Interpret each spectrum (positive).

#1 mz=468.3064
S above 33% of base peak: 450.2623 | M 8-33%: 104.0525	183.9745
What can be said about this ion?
Composition C22H47NO7P+; not identified further. This scan alone may not settle the call. Much of the strong signal is not assigned to this ion. Eluted at 11.3 min.

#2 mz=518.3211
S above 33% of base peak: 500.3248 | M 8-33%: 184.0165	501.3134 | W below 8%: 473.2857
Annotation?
Composition C26H49NO7P+; not identified further. This scan alone may not settle the call. Much of the strong signal is not assigned to this ion. Eluted at 11.3 min.

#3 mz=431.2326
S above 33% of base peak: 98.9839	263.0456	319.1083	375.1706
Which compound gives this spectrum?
Losses from the precursor: C4H8 to 375.1706. Tentative formulas, best first: C25H36O4P+ (score 0.23, explains 85%). Eluted at 11.7 min.

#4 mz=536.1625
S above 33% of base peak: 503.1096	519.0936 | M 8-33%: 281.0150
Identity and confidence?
Likely siloxane background ion. This scan alone may not settle the call. (p = 0.93). Eluted at 11.4 min.

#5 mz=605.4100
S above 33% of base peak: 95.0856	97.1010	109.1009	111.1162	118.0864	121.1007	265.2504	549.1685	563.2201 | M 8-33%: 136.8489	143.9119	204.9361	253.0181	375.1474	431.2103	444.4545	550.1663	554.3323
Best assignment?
By mass alone: 121.1007 C9H13+, 118.0864 C5H12NO2+, 111.1162 C8H15+, 109.1009 C8H13+, 97.1010 C7H13+, 95.0856 C7H11+. Eluted at 11.8 min.

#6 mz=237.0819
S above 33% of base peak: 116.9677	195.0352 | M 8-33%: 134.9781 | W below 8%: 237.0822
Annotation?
Likely calcium adduct ion: CaC8H21O3S+. (p = 0.93). Eluted at 11.6 min.

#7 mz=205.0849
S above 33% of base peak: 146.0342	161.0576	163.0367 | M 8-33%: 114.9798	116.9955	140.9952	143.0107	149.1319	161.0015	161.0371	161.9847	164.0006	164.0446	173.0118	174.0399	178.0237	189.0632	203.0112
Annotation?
Best ion formula, uncertain: C12H13O3+. This spectrum alone may not be enough to confirm it. Eluted at 11.4 min.

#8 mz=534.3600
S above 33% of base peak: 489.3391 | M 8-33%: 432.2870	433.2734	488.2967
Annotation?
Losses from the precursor: CH3NO to 489.3391. Tentative formulas, best first: C27H52NO9+ (score 0.44, explains 71%). Eluted at 11.8 min.

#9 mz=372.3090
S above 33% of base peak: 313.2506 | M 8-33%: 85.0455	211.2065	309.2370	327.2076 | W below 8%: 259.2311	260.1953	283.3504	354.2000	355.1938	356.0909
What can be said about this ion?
Best ion formula, uncertain: C21H42NO4+. This scan alone may not settle the call. Much of the strong signal is not assigned to this ion. Eluted at 11.4 min.

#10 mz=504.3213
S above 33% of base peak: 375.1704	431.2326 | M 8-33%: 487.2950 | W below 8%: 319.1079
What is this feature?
Best ion formula, uncertain: C29H47NO4P+. (p = 0.59). Eluted at 11.7 min.
Assigned peaks: 319.1079 C17H20O4P+; 375.1704 C21H28O4P+; 431.2326 C25H36O4P+ loss of C4H11N; 487.2950 C29H44O4P+ loss of NH3
Structure candidates for C29H43O4P [M+NH4]+, most likely first: 39% CC(C)(C)c1cc2c(c(C(C)(C)C)c1)OP(=O)(O)Oc1c(cc(C(C)(C)C)cc1C(C)(C)C)C2; 61% none of these

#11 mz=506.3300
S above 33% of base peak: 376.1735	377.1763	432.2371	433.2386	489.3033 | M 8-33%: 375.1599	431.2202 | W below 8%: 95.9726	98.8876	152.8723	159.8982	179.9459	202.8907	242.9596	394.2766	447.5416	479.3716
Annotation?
Losses from the precursor: NH3 to 489.3033. Eluted at 11.9 min.

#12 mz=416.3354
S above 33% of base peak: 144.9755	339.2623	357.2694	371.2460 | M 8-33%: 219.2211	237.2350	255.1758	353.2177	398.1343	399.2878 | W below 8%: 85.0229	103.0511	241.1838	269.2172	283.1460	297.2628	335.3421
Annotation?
Best ion formula, uncertain: C23H46NO5+. This scan alone may not settle the call. Much of the strong signal is not assigned to this ion. Eluted at 11.3 min.

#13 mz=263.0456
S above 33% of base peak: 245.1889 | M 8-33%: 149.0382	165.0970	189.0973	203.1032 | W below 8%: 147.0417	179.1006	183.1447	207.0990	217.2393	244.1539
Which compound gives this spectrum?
Best ion formula, uncertain: C13H12O4P+. This scan alone may not settle the call. Much of the strong signal is not assigned to this ion. Eluted at 11.8 min.

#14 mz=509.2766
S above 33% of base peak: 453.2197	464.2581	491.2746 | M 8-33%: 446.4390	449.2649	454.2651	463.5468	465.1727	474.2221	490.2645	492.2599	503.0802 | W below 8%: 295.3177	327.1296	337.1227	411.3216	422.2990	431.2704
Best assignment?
Composition C29H43NaO4P+; not identified further. This ion alone may not settle the call. Eluted at 11.5 min.

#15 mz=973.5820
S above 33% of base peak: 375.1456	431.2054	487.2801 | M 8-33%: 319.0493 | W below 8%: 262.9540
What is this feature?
Best ion formula, uncertain: C58H87O8P2+. This scan alone may not settle the call. Eluted at 11.9 min.

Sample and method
Sample origin: Mus musculus
Mass spectrometer: LTQ Orbitrap Velos
Time: 1 days
Material: lung
Method: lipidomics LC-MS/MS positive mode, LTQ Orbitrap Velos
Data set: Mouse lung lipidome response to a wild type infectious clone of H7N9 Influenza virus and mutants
